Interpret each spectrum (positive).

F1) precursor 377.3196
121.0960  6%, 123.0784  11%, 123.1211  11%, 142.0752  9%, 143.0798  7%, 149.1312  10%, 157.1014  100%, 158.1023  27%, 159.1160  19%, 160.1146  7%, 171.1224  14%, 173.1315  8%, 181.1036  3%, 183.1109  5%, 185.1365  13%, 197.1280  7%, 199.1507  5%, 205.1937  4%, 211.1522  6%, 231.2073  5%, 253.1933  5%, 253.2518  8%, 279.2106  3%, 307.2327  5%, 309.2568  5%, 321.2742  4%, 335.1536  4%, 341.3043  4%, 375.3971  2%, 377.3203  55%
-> Best ion formula, uncertain: C28H41+. (p = 0.58). RT = 475 s.
Fragment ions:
- 149.1312 = C11H17+
- 157.1014 = C12H13+
- 159.1160 = C12H15+
- 173.1315 = C13H17+
- 253.1933 = C19H25+ (loss of C9H16)
- 309.2568 = C23H33+ (loss of C5H8)
- 377.3203 = precursor

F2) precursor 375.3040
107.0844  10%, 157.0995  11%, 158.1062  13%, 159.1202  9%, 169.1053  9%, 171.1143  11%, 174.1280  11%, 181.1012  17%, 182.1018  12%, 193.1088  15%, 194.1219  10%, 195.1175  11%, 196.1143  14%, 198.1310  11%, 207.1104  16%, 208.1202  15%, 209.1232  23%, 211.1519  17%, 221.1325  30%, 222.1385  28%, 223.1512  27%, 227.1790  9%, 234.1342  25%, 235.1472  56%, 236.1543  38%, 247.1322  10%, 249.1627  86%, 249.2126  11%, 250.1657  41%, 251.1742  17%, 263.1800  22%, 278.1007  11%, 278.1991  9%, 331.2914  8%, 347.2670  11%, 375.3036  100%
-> Best ion formula, uncertain: C28H39+. RT = 478 s

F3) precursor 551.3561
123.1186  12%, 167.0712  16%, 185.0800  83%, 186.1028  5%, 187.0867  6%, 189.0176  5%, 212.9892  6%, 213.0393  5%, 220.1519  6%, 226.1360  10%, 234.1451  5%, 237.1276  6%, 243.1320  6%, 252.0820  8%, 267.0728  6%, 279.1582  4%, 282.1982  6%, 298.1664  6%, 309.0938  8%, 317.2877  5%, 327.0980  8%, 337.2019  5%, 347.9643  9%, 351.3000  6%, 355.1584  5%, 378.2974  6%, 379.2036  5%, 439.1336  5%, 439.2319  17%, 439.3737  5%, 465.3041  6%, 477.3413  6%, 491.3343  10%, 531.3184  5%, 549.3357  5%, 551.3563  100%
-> C29H52NaO8+; most likely C29H52O8 as [M+Na]+. No structure assigned. This scan alone may not settle the call. (p = 0.78). RT = 486 s.
Fragment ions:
- 167.0712 = C9H11O3+
- 185.0800 = C9H13O4+
- 213.0393 = C9H9O6+
- 237.1276 = C17H17O+
- 309.0938 = C13H18NaO7+
- 337.2019 = C19H29O5+
- 439.2319 = C21H36NaO8+ (loss of C8H16)
- 477.3413 = C25H49O8+ (loss of C4H3Na)
- 491.3343 = C27H48NaO6+ (loss of C2H4O2)
- 551.3563 = precursor

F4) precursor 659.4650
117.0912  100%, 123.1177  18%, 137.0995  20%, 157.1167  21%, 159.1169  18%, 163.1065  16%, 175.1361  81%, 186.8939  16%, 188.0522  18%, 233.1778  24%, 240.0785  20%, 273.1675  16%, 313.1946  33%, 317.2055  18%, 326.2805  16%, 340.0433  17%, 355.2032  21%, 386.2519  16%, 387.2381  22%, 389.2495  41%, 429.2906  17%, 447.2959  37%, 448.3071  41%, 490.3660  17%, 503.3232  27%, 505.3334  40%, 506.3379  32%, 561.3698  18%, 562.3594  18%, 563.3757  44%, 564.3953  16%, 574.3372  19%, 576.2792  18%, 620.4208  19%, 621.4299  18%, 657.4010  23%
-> By mass alone: 163.1065 C6H15N2O3+, 159.1169 C12H15+, 123.1177 C9H15+. RT = 483 s

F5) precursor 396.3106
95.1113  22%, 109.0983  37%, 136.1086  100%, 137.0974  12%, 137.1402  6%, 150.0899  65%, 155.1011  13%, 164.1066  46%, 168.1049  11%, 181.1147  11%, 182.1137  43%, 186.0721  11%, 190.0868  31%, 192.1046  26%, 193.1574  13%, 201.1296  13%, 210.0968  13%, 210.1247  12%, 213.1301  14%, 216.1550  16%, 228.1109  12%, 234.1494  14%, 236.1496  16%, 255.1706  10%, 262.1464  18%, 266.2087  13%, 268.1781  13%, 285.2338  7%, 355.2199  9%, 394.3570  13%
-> Best ion formula, uncertain: C23H42NO4+. Another ion of the same compound would help confirm this. Much of the strong signal is not assigned to this ion. RT = 460 s

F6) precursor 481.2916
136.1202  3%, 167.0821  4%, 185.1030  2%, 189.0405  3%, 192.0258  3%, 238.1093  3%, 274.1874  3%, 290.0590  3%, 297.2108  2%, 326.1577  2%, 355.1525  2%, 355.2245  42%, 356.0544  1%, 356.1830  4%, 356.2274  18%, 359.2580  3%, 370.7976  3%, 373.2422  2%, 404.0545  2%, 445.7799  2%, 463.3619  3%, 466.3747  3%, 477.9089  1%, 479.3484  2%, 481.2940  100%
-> C28H42NaO5+; most likely C28H42O5 as [M+Na]+. No structure assigned. This scan alone may not settle the call. (p = 0.78). RT = 441 s.
Candidates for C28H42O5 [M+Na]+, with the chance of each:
- Chaxine B, CC(C)C(C)C=CC(C)C1CCC2C(=CC(=O)OC3(C)CCC(O)CC3=O)C(=O)CCC21C, p=0.30
- CC(C)C(C)C=CC(C)C1CCC2C(=CC(=O)OC3CCC(C)(O)C(=O)C3)C(=O)CCC21C, p=0.03
- none of these, p=0.67
Fragment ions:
- 355.1525 = C19H24NaO5+ (loss of C9H18)
- 481.2940 = precursor

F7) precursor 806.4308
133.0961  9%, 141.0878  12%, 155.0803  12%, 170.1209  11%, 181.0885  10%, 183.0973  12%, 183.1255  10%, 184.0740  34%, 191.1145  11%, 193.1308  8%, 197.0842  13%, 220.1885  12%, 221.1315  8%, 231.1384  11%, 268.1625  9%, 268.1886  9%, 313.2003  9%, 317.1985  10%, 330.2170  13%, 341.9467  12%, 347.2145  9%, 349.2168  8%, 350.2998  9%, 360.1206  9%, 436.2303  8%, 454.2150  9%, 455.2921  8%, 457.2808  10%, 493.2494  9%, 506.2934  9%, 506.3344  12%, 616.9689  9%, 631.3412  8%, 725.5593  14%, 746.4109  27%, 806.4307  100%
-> Losses from the precursor: C2H4O2 to 746.4109. By mass alone: 133.0961 C5H13N2O2+. RT = 429 s

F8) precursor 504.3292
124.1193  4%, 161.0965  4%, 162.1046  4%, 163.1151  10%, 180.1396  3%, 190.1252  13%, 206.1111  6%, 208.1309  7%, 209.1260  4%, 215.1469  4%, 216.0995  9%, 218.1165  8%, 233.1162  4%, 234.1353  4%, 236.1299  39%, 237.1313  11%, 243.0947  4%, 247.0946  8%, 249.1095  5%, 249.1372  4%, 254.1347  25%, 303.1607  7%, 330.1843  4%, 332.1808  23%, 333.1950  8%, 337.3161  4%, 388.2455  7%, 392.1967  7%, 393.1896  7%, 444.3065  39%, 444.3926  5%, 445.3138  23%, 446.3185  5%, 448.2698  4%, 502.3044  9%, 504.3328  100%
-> Best ion formula, uncertain: C27H47NNaO6+. (p = 0.61). RT = 459 s.
Fragment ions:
- 161.0965 = C11H13O+
- 180.1396 = C11H18NO+
- 208.1309 = C10H19NNaO2+
- 216.0995 = C11H15NNaO2+
- 234.1353 = C10H20NO5+
- 236.1299 = C13H18NO3+
- 249.1095 = C12H18NaO4+
- 254.1347 = C11H21NNaO4+
- 332.1808 = C17H27NNaO4+ (loss of C10H20O2)
- 388.2455 = C21H35NNaO4+ (loss of C6H12O2)
- 444.3065 = C25H43NNaO4+ (loss of C2H4O2)
- 448.2698 = C23H39NNaO6+ (loss of C4H8)
- 504.3328 = precursor

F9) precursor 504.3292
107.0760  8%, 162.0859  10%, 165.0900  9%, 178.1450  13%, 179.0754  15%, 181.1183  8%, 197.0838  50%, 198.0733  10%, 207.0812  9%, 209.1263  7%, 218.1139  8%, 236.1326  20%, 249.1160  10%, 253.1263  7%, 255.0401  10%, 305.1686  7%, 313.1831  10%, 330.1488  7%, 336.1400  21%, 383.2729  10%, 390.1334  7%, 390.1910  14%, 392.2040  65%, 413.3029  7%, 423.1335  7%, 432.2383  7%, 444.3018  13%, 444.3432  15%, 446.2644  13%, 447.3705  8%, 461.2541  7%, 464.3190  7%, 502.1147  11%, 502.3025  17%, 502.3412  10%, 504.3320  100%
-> C27H47NNaO6+; most likely C27H47NO6 as [M+Na]+. No structure assigned. This scan alone may not settle the call. (p = 0.88). RT = 454 s.
Fragment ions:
- 165.0900 = C10H13O2+
- 178.1450 = C8H20NO3+
- 181.1183 = C9H18NaO2+
- 198.0733 = C7H13NNaO4+
- 207.0812 = C15H11O+
- 218.1139 = C11H17NNaO2+
- 336.1400 = C15H23NNaO6+ (loss of C12H24)
- 390.1910 = C19H29NNaO6+ (loss of C8H18)
- 392.2040 = C19H31NNaO6+ (loss of C8H16)
- 432.2383 = C22H35NNaO6+ (loss of C5H12)
- 504.3320 = precursor

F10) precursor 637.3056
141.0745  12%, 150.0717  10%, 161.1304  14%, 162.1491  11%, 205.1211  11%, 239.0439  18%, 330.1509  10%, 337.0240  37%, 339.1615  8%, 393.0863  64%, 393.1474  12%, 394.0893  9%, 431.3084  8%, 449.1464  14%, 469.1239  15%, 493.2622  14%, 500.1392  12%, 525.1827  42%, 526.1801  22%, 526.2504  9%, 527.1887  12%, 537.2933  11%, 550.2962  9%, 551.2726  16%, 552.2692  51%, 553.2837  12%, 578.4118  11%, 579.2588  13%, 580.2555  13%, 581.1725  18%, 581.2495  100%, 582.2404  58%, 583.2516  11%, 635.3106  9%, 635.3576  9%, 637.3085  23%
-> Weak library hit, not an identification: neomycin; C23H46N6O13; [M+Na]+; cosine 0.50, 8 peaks. By mass alone: 162.1491 C8H20NO2+. RT = 456 s

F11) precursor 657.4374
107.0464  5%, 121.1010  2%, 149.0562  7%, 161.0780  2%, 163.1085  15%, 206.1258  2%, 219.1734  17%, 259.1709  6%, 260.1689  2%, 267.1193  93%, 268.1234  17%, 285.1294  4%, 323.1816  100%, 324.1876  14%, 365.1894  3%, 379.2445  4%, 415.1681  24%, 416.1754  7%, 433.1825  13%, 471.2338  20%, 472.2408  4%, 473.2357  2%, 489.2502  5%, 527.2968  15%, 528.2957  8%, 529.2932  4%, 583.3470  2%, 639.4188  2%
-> Tentatively CC(C)(C)c1cc(CCC(=O)OCC(CO)(CO)COC(=O)CCc2cc(C(C)(C)C)c(O)c(C(C)(C)C)c2)cc(C(C)(C)C)c1O (C39H60O8, [M+H]+). (p = 0.64). RT = 449 s.
Candidates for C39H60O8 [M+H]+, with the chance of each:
- CC(C)(C)c1cc(CCC(=O)OCC(CO)(CO)COC(=O)CCc2cc(C(C)(C)C)c(O)c(C(C)(C)C)c2)cc(C(C)(C)C)c1O, p=0.64
- CC(C)(C)c1cc(CCC(=O)OCC(C)(COC(=O)CCc2cc(C(C)(C)C)c(O)c(C(C)(C)C)c2)C(O)O)cc(C(C)(C)C)c1O, p=0.07
- none of these, p=0.29
Fragment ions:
- 219.1734 = C15H23O+
- 259.1709 = C17H23O2+
- 323.1816 = C25H23+
- 379.2445 = C22H35O5+
- 433.1825 = C23H29O8+
- 471.2338 = C27H35O7+ (loss of C12H26O)
- 489.2502 = C27H37O8+ (loss of C12H24)
- 527.2968 = C31H43O7+ (loss of C8H18O)

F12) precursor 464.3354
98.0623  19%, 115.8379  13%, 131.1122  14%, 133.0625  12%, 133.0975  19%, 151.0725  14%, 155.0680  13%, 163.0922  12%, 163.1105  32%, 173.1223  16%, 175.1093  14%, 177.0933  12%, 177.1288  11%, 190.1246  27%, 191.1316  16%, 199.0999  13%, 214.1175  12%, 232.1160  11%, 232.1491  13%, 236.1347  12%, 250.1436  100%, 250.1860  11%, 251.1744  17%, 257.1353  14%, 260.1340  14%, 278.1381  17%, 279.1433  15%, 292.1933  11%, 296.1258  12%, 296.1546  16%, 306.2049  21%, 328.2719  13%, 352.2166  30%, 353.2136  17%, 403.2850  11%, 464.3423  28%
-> Best ion formula, uncertain: C27H46NO5+. This scan alone may not settle the call. Much of the strong signal is not assigned to this ion. RT = 479 s

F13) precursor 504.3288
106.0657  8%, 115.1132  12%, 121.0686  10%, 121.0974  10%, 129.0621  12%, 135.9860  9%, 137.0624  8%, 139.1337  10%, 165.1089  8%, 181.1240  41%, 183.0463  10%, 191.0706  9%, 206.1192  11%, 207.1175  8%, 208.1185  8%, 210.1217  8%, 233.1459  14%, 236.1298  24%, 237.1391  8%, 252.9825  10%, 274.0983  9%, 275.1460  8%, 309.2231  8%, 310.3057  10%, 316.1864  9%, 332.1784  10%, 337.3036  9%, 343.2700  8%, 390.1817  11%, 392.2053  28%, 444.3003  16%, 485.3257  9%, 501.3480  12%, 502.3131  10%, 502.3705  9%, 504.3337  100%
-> Composition C27H47NNaO6+; not identified further. This scan alone may not settle the call. RT = 453 s

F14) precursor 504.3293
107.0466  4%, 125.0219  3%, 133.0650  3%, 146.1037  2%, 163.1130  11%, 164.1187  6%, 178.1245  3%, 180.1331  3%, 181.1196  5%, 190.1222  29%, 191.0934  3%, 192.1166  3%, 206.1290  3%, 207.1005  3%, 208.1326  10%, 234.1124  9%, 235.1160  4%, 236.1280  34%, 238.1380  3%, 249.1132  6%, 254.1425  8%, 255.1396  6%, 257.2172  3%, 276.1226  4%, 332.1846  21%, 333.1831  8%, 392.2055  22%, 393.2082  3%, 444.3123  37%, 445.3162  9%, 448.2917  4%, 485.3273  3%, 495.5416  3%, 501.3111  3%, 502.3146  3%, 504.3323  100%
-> Best ion formula, uncertain: C27H47NNaO6+. (p = 0.61). RT = 458 s.
Fragment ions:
- 107.0466 = C5H8NaO+
- 133.0650 = C9H9O+
- 163.1130 = C11H15O+
- 181.1196 = C9H18NaO2+
- 190.1222 = C12H16NO+
- 208.1326 = C12H18NO2+
- 234.1124 = C13H16NO3+
- 236.1280 = C13H18NO3+
- 249.1132 = C14H17O4+
- 255.1396 = C17H19O2+
- 332.1846 = C17H27NNaO4+ (loss of C10H20O2)
- 392.2055 = C19H31NNaO6+ (loss of C8H16)
- 444.3123 = C27H42NO4+ (loss of H5NaO2)
- 504.3323 = precursor

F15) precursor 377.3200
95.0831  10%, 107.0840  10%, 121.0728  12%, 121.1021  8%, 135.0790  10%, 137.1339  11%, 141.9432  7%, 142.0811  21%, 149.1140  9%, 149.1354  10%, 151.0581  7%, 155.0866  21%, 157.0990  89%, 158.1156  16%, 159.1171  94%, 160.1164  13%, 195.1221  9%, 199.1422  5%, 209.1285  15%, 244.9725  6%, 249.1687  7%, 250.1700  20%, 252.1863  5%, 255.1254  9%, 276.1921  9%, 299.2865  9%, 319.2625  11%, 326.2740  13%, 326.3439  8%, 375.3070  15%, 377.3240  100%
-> By mass alone: 159.1171 C12H15+, 155.0866 C12H11+, 121.1021 C9H13+. RT = 485 s

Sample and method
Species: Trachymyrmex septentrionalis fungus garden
MS platform: maXis
Study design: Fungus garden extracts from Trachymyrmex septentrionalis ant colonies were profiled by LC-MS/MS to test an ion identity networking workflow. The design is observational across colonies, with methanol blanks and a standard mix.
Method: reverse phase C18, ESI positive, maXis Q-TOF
Material: fungus garden
Extract: dichloromethane-methanol 2:1
Latitude and longitude as deposited: 30.48 N, 84.38 W
Dataset: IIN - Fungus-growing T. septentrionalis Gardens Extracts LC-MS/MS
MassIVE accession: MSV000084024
